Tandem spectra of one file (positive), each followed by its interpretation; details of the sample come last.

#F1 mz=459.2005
133.065 (100) "C9H9O+"
135.080 (49) "C9H11O+"
149.060 (30) "C9H9O2+"
147.080 (21) "C10H11O+"
147.044 (18) "C9H7O2+"
179.070 (14) "C10H11O3+"
105.070 (10) "C8H9+"
163.076 (7) "C10H11O2+"
93.070 (7) "C7H9+"
111.044 (6) "C6H7O2+"
165.091 (6) "C10H13O2+"
129.055 (6) "C6H9O3+"
121.101 (5) "C9H13+"
151.075 (3)
99.044 (3)
403.192 (3)
454.106 (2)
ID: Best ion formula, uncertain: C25H31O8+. Retention 427 s.

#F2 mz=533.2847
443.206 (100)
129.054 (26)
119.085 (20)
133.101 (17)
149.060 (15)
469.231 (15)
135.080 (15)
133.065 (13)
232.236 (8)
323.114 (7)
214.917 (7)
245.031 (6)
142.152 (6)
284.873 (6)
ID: Ranked ion formulas (unconfirmed): C28H41N2O8+ (76% of fragment height). Low-mass fragments fit 135.080 C9H11O+, 133.101 C10H13+, 129.054 C6H9O3+, 119.085 C9H11+. Retention 430 s.

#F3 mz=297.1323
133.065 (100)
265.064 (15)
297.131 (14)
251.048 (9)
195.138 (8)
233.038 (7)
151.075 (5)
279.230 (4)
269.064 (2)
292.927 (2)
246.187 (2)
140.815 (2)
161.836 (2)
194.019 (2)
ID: Ranked ion formulas (unconfirmed): C15H21O6+ (42% of fragment height). The first would be C15H20O6 as [M+H]+. Under C15H21O6+: fragments: 195.138 C12H19O2+, 151.075 C9H11O2+, 133.065 C9H9O+. Retention 383 s.

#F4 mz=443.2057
135.080 (100) "C9H11O+"
133.065 (35) "C9H9O+"
129.055 (21) "C6H9O3+"
443.206 (21) "C25H31O7+ (precursor)"
119.086 (17) "C9H11+"
179.070 (12) "C10H11O3+"
149.060 (10) "C9H9O2+"
309.133 (10) "C16H21O6+"
105.070 (9) "C8H9+"
111.044 (8) "C6H7O2+"
163.075 (7) "C10H11O2+"
133.101 (6) "C10H13+"
165.091 (3)
107.085 (2)
121.065 (2)
149.096 (2)
99.044 (2)
ID: Best ion formula, uncertain: C25H31O7+. Retention 423 s.

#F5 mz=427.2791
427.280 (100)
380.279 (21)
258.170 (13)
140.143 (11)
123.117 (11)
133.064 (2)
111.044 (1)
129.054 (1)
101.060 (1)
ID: Ranked ion formulas (unconfirmed): C22H39N2O6+ (100% of fragment height). The first would be C22H38N2O6 as [M+H]+. Under C22H39N2O6+: main product ions: 258.170 C13H24NO4+, 140.143 C9H18N+, 133.064 C9H9O+, 129.054 C6H9O3+, 123.117 C9H15+, 111.044 C6H7O2+. Retention 394 s.

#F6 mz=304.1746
113.060 (100) "C6H9O2+"
231.102 (45)
263.128 (33)
141.054 (15) "C7H9O3+"
245.118 (10)
280.884 (9)
273.113 (8)
189.092 (7)
262.121 (7)
203.109 (7)
213.090 (6)
184.889 (5)
275.699 (5)
247.726 (4)
185.883 (4)
192.217 (4)
263.706 (4)
ID: Tentatively C=C(C)C(=O)OCCOCCOCCOC(=O)C(=C)C (C14H22O6, [M+NH4]+). Retention 396 s.
Candidates for C14H22O6 [M+NH4]+, with the chance of each: C=C(C)C(=O)OCCOCCOCCOC(=O)C(=C)C, p=0.66 | none of these, p=0.34

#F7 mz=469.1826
469.183 (100) "C24H30NaO8+ (precursor)"
319.115 (13) "C15H20NaO6+"
133.065 (12) "C9H9O+"
369.238 (4)
184.169 (2)
168.139 (2)
451.174 (1)
301.105 (1) "C15H18NaO5+"
151.076 (1)
ID: Best ion formula, uncertain: C24H30NaO8+. Retention 412 s.

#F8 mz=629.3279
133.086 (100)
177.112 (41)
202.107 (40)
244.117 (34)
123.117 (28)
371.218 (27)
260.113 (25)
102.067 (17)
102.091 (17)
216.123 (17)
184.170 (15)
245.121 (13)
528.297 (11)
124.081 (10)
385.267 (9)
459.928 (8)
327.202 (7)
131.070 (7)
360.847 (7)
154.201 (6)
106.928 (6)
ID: Low-mass fragments fit 133.086 C6H13O3+, 123.117 C9H15+, 102.091 C5H12NO+. Retention 410 s.

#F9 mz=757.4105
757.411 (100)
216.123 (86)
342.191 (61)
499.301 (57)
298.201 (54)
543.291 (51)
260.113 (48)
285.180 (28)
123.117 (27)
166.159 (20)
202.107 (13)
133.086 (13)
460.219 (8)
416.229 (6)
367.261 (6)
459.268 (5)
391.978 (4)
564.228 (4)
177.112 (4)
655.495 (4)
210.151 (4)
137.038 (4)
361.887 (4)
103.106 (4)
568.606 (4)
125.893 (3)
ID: Ranked ion formulas (unconfirmed): C37H61N2O14+ (96% of fragment height). Low-mass fragments fit 166.159 C11H20N+, 123.117 C9H15+. Retention 426 s.

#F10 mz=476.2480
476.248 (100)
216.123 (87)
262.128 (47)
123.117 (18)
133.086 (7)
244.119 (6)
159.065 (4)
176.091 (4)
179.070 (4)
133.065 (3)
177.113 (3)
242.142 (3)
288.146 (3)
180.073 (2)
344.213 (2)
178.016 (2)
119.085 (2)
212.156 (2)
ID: Low-mass fragments fit 133.086 C6H13O3+, 123.117 C9H15+. Retention 406 s.

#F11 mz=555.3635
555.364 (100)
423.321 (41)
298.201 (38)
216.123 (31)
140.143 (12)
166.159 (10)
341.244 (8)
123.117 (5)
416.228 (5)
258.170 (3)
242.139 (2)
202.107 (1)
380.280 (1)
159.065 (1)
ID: Ranked ion formulas (unconfirmed): C29H51N2O8+ (100% of fragment height). Under C29H51N2O8+: fragments: 423.321 C24H43N2O4+, 416.228 C20H34NO8+, 341.244 C18H33N2O4+, 298.201 C16H28NO4+, 258.170 C13H24NO4+, 242.139 C12H20NO4+, 216.123 C10H18NO4+, 166.159 C11H20N+, 140.143 C9H18N+, 123.117 C9H15+. Losses from the precursor: C5H8O4 to 423.321. Retention 403 s.

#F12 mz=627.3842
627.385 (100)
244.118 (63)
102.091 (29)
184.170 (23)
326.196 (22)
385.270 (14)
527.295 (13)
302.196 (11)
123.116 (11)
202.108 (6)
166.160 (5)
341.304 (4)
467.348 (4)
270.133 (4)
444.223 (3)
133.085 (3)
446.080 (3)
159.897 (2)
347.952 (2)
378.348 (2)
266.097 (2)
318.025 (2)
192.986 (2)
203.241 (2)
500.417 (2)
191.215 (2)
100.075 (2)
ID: Ranked ion formulas (unconfirmed): C32H55N2O10+ (88% of fragment height). Low-mass fragments fit 123.116 C9H15+. Retention 401 s.

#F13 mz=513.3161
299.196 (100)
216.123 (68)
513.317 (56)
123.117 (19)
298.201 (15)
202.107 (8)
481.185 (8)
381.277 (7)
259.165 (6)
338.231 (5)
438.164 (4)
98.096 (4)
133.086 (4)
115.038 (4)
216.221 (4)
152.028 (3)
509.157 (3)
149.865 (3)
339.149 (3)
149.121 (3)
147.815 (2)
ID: Ranked ion formulas (unconfirmed): C26H45N2O8+ (67% of fragment height). Low-mass fragments fit 123.117 C9H15+. Retention 400 s.

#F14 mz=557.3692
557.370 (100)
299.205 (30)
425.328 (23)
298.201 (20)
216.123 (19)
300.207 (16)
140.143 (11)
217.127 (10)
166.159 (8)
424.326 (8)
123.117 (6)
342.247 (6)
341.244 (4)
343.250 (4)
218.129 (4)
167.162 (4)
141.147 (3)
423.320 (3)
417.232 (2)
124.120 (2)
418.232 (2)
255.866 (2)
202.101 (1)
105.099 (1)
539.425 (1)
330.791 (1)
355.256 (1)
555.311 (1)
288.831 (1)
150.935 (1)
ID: Losses from the precursor: C5H8O4 to 425.328. Low-mass fragments fit 166.159 C11H20N+, 140.143 C9H18N+, 123.117 C9H15+. Retention 416 s.

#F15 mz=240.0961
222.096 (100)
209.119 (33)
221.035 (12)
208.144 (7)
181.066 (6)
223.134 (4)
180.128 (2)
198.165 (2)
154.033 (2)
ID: Best ion formula, uncertain: C13H17ClNO+. The selected precursor is its M+2 isotope peak. Retention 388 s.

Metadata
Source: Papio anubis
Mass spectrometer: LTQ Orbitrap Velos (Thermo Scientific)
Material: fetal cardiac tissue
Study: MetaboLights MTBLS426 - GNPS Sexual dimorphism in the fetal cardiac response to maternal nutrient restriction.
